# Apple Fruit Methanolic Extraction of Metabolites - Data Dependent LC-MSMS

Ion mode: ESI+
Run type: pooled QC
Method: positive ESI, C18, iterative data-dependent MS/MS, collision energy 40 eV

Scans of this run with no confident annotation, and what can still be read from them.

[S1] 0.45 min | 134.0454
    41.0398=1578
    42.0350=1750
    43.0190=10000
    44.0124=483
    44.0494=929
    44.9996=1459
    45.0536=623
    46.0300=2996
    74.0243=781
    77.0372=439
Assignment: Ion formula C4H8NO4+; adduct and structure open. This scan alone may not settle the call.

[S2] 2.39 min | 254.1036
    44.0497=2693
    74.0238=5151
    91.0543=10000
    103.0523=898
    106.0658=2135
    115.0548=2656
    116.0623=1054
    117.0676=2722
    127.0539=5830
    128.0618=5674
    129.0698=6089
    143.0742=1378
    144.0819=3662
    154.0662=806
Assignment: Best ion formula, uncertain: C12H16NO5+. (p = 0.74).
Peak assignments: 44.0497 C2H6N+ | 74.0238 C2H4NO2+ | 91.0543 C7H7+ | 106.0658 C7H8N+ | 115.0548 C9H7+ | 116.0623 C9H8+• | 127.0539 C10H7+ | 128.0618 C10H8+• | 129.0698 C10H9+ | 143.0742 C10H9N+• | 144.0819 C10H10N+ | 154.0662 C11H8N+

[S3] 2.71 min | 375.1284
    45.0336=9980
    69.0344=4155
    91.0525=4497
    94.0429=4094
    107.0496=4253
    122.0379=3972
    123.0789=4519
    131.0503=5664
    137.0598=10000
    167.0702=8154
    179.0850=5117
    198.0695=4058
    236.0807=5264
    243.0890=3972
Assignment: Low-mass fragments fit 69.0344 C4H5O+, 45.0336 C2H5O+. No confident formula. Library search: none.

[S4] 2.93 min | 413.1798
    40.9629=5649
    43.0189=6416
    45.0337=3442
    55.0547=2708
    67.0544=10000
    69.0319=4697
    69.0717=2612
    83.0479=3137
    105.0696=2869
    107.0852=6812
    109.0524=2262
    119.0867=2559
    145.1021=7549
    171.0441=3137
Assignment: Low-mass fragments fit 145.1021 C11H13+, 119.0867 C9H11+, 107.0852 C8H11+, 105.0696 C8H9+, 67.0544 C5H7+, 55.0547 C4H7+, 45.0337 C2H5O+, 43.0189 C2H3O+. No confident formula. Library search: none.

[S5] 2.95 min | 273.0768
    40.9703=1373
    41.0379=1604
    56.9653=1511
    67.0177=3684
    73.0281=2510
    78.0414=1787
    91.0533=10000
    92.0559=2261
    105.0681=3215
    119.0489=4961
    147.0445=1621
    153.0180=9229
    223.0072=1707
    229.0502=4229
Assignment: Ion C15H13O5+, likely [M+H]+ of C15H12O5; structure open. (p = 0.81).
Peak assignments: 41.0379 C3H5+ | 67.0177 C4H3O+ | 73.0281 C3H5O2+ | 119.0489 C8H7O+ | 147.0445 C9H7O2+ | 153.0180 C7H5O4+ | 229.0502 C13H9O4+
Possible structures for C15H12O5 [M+H]+ (probability): 25% Naringenin chalcone, O=C(C=Cc1ccc(O)cc1)c1c(O)cc(O)cc1O | 6% naringenin, O=C1CC(c2ccc(O)cc2)Oc2cc(O)cc(O)c21 | 69% other

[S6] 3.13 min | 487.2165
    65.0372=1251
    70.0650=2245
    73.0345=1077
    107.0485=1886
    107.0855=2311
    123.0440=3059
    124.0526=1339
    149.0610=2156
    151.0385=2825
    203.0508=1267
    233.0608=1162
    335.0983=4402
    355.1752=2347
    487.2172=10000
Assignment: Low-mass fragments fit 107.0855 C8H11+, 70.0650 C4H8N+. Often a marker: 70.0650 (proline immonium); isomers are possible. No confident formula. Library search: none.

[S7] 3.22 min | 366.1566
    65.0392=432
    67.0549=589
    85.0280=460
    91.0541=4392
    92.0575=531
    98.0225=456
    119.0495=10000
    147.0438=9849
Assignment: Low-mass fragments fit 91.0541 C7H7+, 67.0549 C5H7+. Often a marker: 91.0541 (benzyl or tropylium); isomers are possible. No confident formula. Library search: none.

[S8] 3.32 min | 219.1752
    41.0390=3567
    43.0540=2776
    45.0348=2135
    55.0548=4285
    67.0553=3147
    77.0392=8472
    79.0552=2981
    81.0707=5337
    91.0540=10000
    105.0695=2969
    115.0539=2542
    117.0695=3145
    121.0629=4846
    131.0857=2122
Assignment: Ion C15H23O+, likely [M+H]+ of C15H22O; structure open. (p = 0.84).
Peak assignments: 41.0390 C3H5+ | 43.0540 C3H7+ | 55.0548 C4H7+ | 67.0553 C5H7+ | 77.0392 C6H5+ | 79.0552 C6H7+ | 81.0707 C6H9+ | 91.0540 C7H7+ | 105.0695 C8H9+ | 115.0539 C9H7+ | 117.0695 C9H9+ | 131.0857 C10H11+
